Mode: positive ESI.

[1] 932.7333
m/z:59.0623 rel:11
m/z:184.0714 rel:6
m/z:337.2744 rel:20 label:C21H37O3+
m/z:587.4654 rel:18 label:C37H63O5+
m/z:597.4830 rel:23
m/z:611.4722 rel:9
m/z:613.4757 rel:47
m/z:621.4861 rel:246 label:C41H65O4+
m/z:623.5015 rel:153 label:C41H67O4+
m/z:625.5141 rel:7
m/z:635.4749 rel:6
m/z:645.4843 rel:13 label:C43H65O4+
m/z:647.5033 rel:22 label:C43H67O4+
m/z:649.5357 rel:7
m/z:897.6791 rel:7
m/z:897.7083 rel:9
m/z:915.7132 rel:130 label:C59H95O7+
m/z:932.7364 rel:1000 label:precursor
Interpretation: Tentative composition C59H98NO7+. Confidence 0.59. tR 9.4 min.

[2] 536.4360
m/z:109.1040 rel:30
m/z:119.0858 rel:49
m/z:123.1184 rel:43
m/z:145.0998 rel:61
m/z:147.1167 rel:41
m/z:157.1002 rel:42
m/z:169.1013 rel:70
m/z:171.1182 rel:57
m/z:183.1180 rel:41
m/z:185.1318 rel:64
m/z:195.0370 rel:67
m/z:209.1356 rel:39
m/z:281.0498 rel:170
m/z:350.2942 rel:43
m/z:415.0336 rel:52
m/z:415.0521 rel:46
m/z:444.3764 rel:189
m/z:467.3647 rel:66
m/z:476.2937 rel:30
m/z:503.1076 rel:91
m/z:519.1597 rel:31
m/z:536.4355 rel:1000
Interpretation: By mass alone: 171.1182 C13H15+, 169.1013 C13H13+, 147.1167 C11H15+, 119.0858 C9H11+. tR 9.5 min.

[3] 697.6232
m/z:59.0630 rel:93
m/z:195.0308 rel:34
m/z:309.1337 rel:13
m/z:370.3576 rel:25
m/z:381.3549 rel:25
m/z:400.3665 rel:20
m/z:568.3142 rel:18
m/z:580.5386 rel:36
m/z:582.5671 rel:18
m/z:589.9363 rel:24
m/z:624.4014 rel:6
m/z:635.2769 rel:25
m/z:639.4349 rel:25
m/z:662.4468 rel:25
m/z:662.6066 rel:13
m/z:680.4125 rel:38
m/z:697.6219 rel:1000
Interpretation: Tentative composition C45H81N2O3+. This ion alone may not settle the call. tR 9.6 min.

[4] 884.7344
m/z:184.0720 rel:8
m/z:311.2549 rel:9
m/z:337.2714 rel:7
m/z:339.2919 rel:11
m/z:549.4851 rel:43 label:C35H65O4+
m/z:563.4562 rel:14
m/z:569.4464 rel:10
m/z:571.4695 rel:17 label:C37H63O4+
m/z:573.4865 rel:317 label:C37H65O4+
m/z:575.5021 rel:362 label:C37H67O4+
m/z:577.5219 rel:7
m/z:587.4692 rel:8
m/z:597.4855 rel:37 label:C39H65O4+
m/z:599.5065 rel:12
m/z:601.5190 rel:21 label:C39H69O4+
m/z:611.4607 rel:20
m/z:613.4562 rel:12
m/z:613.4755 rel:21
m/z:625.5150 rel:93 label:C41H69O4+
m/z:653.5385 rel:8
m/z:867.7019 rel:147 label:C55H95O7+
m/z:884.7305 rel:1000 label:precursor
Interpretation: Tentative composition C55H98NO7+. tR 9.6 min.

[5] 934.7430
m/z:59.0623 rel:16
m/z:313.2787 rel:24
m/z:339.2921 rel:49
m/z:381.2940 rel:14
m/z:571.4756 rel:14
m/z:599.5035 rel:31 label:C39H67O4+
m/z:613.4777 rel:49
m/z:615.4915 rel:26
m/z:621.4754 rel:41 label:C37H65O7+
m/z:621.5059 rel:18
m/z:623.5002 rel:464 label:C41H67O4+
m/z:623.5364 rel:15
m/z:625.5206 rel:87 label:C41H69O4+
m/z:647.4881 rel:30 label:C39H67O7+
m/z:647.5121 rel:35
m/z:649.5181 rel:52 label:C43H69O4+
m/z:917.6893 rel:70
m/z:917.7192 rel:167 label:C59H97O7+
m/z:917.7595 rel:30
m/z:931.7616 rel:63
m/z:934.7481 rel:1000 label:precursor
Interpretation: Likely formula C59H96O7 ([M+NH4]+, ion C59H100NO7+). Confidence 0.86. tR 9.6 min.

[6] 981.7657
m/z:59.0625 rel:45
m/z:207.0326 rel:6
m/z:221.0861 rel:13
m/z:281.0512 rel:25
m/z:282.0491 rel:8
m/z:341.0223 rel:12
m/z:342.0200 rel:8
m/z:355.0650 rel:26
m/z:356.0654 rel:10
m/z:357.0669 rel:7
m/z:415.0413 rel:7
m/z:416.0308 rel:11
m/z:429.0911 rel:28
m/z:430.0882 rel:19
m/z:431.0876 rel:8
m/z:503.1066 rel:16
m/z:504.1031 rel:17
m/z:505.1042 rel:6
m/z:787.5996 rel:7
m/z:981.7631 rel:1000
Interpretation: Reads as siloxane background ion. Confidence 0.95. tR 9.6 min.

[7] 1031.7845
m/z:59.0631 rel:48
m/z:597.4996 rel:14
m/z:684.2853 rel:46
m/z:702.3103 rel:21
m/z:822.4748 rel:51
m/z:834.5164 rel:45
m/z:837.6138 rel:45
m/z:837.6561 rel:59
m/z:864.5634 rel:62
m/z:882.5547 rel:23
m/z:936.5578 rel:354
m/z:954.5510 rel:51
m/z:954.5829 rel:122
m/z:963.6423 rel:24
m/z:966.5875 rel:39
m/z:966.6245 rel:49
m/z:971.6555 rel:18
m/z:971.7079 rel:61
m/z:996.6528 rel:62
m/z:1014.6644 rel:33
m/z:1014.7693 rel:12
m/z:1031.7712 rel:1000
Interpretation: Ion formula C67H103N2O6+; adduct and structure open. This ion alone may not settle the call. tR 9.7 min.

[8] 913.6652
m/z:339.2906 rel:10
m/z:576.5106 rel:10
m/z:599.4778 rel:8
m/z:599.4982 rel:14
m/z:600.5047 rel:34
m/z:601.5172 rel:205 label:C39H69O4+
m/z:602.5215 rel:376
m/z:603.5300 rel:26 label:C41H72K+
m/z:604.5350 rel:53
m/z:613.4768 rel:9
m/z:614.4851 rel:26
m/z:616.4933 rel:12
m/z:878.7238 rel:17
m/z:896.7372 rel:131
m/z:913.6683 rel:1000 label:precursor
Interpretation: Tentative composition C57H94KO6+. tR 9.8 min.

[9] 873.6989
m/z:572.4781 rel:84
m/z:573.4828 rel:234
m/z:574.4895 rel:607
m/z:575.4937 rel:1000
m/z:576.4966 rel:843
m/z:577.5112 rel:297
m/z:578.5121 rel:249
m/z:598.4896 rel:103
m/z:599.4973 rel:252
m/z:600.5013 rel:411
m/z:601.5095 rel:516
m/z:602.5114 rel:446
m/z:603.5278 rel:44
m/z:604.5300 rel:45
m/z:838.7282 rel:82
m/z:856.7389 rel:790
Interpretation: Tentative composition C55H94NaO6+. This ion alone may not settle the call. tR 10.1 min.

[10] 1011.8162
m/z:59.0628 rel:38
m/z:182.1956 rel:7
m/z:195.0354 rel:11
m/z:662.4868 rel:14
m/z:877.7153 rel:8
m/z:907.6595 rel:12
m/z:926.7268 rel:212 label:C60H96NO6+
m/z:926.7858 rel:21
m/z:929.7194 rel:13
m/z:951.6781 rel:38
m/z:951.7206 rel:13
m/z:951.7512 rel:40
m/z:958.7272 rel:13
m/z:967.6407 rel:13
m/z:967.6917 rel:30
m/z:1011.8148 rel:1000 label:precursor
Interpretation: Tentative composition C65H107N2O6+. This ion alone may not settle the call. Confidence 0.81. tR 10.2 min.

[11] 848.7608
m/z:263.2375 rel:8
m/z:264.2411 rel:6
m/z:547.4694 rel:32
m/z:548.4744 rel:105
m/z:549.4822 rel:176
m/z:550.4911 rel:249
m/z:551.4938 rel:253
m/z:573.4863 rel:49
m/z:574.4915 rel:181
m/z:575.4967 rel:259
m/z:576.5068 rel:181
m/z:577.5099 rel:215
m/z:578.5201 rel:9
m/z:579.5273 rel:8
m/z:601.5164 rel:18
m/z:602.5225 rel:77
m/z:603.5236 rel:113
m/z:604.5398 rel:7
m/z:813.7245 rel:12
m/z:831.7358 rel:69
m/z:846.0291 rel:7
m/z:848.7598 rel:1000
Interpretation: Ion formula C53H100NO6+; adduct and structure open. Likely class: Glycerolipids. The selected precursor is its M+2 isotope peak. Confidence 0.97. tR 10.2 min.

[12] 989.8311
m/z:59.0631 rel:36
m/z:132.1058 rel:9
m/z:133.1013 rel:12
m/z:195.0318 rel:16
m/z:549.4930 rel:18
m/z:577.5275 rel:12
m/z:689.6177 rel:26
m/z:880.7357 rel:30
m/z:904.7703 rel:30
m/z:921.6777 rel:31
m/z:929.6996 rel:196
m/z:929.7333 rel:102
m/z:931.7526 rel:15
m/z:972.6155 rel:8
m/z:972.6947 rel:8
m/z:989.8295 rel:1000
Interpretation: Tentative composition C63H109N2O6+. This ion alone may not settle the call. tR 10.4 min.

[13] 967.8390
m/z:59.0646 rel:41
m/z:147.1136 rel:13 label:C6H15N2O2+
m/z:265.2456 rel:11
m/z:283.2628 rel:35 label:C18H35O2+
m/z:302.1184 rel:12 label:C20H16NO2+
m/z:605.5455 rel:134
m/z:620.5846 rel:26
m/z:625.5273 rel:52
m/z:680.5772 rel:45 label:C41H78NO6+
m/z:773.6563 rel:19
m/z:882.7464 rel:10
m/z:907.7894 rel:21 label:C58H103N2O5+
m/z:950.8266 rel:43
m/z:950.8646 rel:32
m/z:967.8438 rel:1000 label:precursor
Interpretation: Tentative composition C61H111N2O6+. This ion alone may not settle the call. Confidence 0.79. tR 10.7 min.

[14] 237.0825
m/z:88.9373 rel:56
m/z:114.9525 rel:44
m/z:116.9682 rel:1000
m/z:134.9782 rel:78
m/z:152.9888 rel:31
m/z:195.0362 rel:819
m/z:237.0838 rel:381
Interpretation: Reads as calcium adduct ion (CaC8H21O3S+). Confidence 0.93. tR 11.1 min.

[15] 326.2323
m/z:59.0522 rel:132
m/z:67.0559 rel:59
m/z:76.0414 rel:51
m/z:81.0743 rel:76
m/z:117.0900 rel:157 label:C6H13O2+
m/z:121.0985 rel:48
m/z:133.1066 rel:134
m/z:135.1210 rel:68
m/z:171.0979 rel:95
m/z:173.1318 rel:57 label:C13H17+
m/z:175.1339 rel:135 label:C9H19O3+
m/z:183.0958 rel:138
m/z:195.0367 rel:81
m/z:233.1916 rel:219 label:C16H25O+
m/z:240.1578 rel:180 label:C13H22NO3+
m/z:251.1985 rel:161
m/z:254.1727 rel:69
m/z:291.1978 rel:74 label:C18H27O3+
m/z:308.2280 rel:204
m/z:309.2281 rel:1000
m/z:309.2626 rel:77
m/z:326.2316 rel:536 label:precursor
Interpretation: Tentative composition C18H32NO4+. May be an in-source fragment. Confidence 0.83. tR 11.1 min.

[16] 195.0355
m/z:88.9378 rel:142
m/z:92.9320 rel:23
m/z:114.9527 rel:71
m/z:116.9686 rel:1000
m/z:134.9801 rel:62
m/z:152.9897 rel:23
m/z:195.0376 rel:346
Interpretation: Reads as inorganic or metal-containing ion. Confidence 0.80. tR 11.1 min.

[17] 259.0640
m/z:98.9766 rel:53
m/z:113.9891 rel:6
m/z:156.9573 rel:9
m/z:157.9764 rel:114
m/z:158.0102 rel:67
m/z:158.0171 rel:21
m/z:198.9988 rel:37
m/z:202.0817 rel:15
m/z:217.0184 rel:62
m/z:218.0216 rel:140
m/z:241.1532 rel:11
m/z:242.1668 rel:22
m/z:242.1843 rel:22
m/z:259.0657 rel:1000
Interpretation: Reads as iron adduct ion (FeC13H17NO+). Confidence 0.67. tR 11.2 min.

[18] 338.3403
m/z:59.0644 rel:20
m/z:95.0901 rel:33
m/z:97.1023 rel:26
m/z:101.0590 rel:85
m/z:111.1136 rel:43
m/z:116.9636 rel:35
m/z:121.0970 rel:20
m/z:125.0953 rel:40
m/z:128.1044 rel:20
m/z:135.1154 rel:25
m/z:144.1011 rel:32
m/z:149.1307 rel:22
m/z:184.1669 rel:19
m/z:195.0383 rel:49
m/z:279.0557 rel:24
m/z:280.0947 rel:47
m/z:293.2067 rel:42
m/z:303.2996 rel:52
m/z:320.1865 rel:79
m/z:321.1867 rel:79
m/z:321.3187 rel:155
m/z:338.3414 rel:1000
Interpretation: Tentative composition C22H44NO+. tR 11.2 min.

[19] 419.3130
m/z:71.0877 rel:198
m/z:85.1034 rel:89
m/z:127.1480 rel:215 label:C9H19+
m/z:149.0235 rel:1000 label:C8H5O3+
m/z:167.0335 rel:104 label:C8H7O4+
m/z:195.0370 rel:181
m/z:237.0846 rel:119
m/z:238.9981 rel:80
m/z:275.1649 rel:115 label:C17H23O3+
m/z:293.1766 rel:108 label:C17H25O4+
m/z:307.1177 rel:91
m/z:314.9872 rel:247
m/z:326.2344 rel:82
m/z:332.9809 rel:83
m/z:337.1054 rel:98
m/z:358.9312 rel:156
m/z:359.0266 rel:129
m/z:359.0687 rel:144
m/z:378.1793 rel:113
m/z:384.3364 rel:139
m/z:402.3365 rel:91
m/z:419.3138 rel:910 label:precursor
Interpretation: Tentative composition C26H43O4+. Likely class: Benzene and substituted derivatives. Confidence 0.70. tR 11.2 min.
Chance of each structure for C26H42O4 [M+H]+: Diisononyl phthalate, CC(C)CCCCCCOC(=O)c1ccccc1C(=O)OCCCCCCC(C)C (0.16); CCCCC(C)CCCOC(=O)c1ccccc1C(=O)OCCCCCCC(C)C (0.04); bis(4,5-dimethylheptyl) benzene-1,2-dicarboxylate, CCC(C)C(C)CCCOC(=O)c1ccccc1C(=O)OCCCC(C)C(C)CC (0.03); none of these (0.77)

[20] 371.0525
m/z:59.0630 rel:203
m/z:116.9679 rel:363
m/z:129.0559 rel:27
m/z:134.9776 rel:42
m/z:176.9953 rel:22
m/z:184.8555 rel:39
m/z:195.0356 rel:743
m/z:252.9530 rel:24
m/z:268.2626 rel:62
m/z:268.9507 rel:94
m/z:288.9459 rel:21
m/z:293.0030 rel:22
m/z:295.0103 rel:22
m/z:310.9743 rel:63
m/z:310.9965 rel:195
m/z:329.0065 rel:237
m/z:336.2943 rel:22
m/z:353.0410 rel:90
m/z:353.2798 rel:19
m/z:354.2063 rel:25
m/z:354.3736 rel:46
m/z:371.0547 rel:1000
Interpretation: Reads as metal adduct ion. This scan alone may not settle the call. Confidence 0.74. tR 11.3 min.

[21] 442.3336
m/z:59.0518 rel:111
m/z:59.0623 rel:41
m/z:117.0909 rel:99 label:C6H13O2+
m/z:175.1328 rel:117 label:C9H19O3+
m/z:233.1740 rel:91 label:C12H25O4+
m/z:251.1827 rel:48
m/z:291.2152 rel:32
m/z:349.2568 rel:25
m/z:360.3174 rel:51
m/z:379.1877 rel:33
m/z:381.9461 rel:26
m/z:382.1849 rel:87
m/z:384.2399 rel:136
m/z:406.2173 rel:34
m/z:407.2311 rel:69
m/z:407.2879 rel:35
m/z:407.3458 rel:31
m/z:424.2390 rel:27
m/z:425.3111 rel:914 label:C21H45O8+
m/z:425.3640 rel:59
m/z:425.4056 rel:31
m/z:442.3348 rel:1000 label:precursor
Interpretation: [M+NH4]+ of C21H44O8; best candidate, uncertain: PPG (7), CC(O)COC(C)COC(C)COC(C)COC(C)COC(C)COC(C)CO. This scan alone may not settle the call. Confidence 0.55. tR 11.4 min.
Chance of each structure for C21H44O8 [M+NH4]+: PPG (7), CC(O)COC(C)COC(C)COC(C)COC(C)COC(C)COC(C)CO (0.55); none of these (0.45)

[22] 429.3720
m/z:59.0632 rel:20
m/z:116.9684 rel:13
m/z:163.1124 rel:26 label:C11H15O+
m/z:165.0910 rel:155 label:C10H13O2+
m/z:175.1105 rel:10 label:C12H15O+
m/z:177.0908 rel:25 label:C11H13O2+
m/z:191.1065 rel:24 label:C12H15O2+
m/z:193.0219 rel:10
m/z:195.0358 rel:72
m/z:205.1213 rel:28 label:C13H17O2+
m/z:219.1362 rel:11
m/z:235.0667 rel:15
m/z:303.2287 rel:12
m/z:369.2031 rel:10
m/z:371.0525 rel:77
m/z:371.1617 rel:16
m/z:383.3306 rel:75 label:C27H43O+
m/z:384.3329 rel:13
m/z:401.3353 rel:9
m/z:411.3601 rel:14 label:C29H47O+
m/z:412.2881 rel:15
m/z:429.3723 rel:1000 label:precursor
Interpretation: Likely formula C29H48O2 ([M+H]+, ion C29H49O2+). Confidence 0.81. tR 11.4 min.
Chance of each structure for C29H48O2 [M+H]+: Cc1c(C)c2c(c(C)c1O)CCC(C)(C=CCC(C)CCCC(C)CCCC(C)C)O2 (0.25); C=C(C)C(CCC(C)CCCC(C)C)CCC1(C)CCc2c(C)c(O)c(C)c(C)c2O1 (0.03); none of these (0.72)

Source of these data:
Source: Homo sapiens
Study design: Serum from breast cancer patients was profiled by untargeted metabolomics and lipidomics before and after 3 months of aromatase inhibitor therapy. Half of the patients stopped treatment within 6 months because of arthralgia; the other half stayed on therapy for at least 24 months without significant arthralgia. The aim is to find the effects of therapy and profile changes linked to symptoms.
Sample metadata: treatment: before aromatase inhibitor therapy; time: baseline; method: positive mode; material: serum; clinical group: no significant arthralgia, stayed on therapy
Dataset: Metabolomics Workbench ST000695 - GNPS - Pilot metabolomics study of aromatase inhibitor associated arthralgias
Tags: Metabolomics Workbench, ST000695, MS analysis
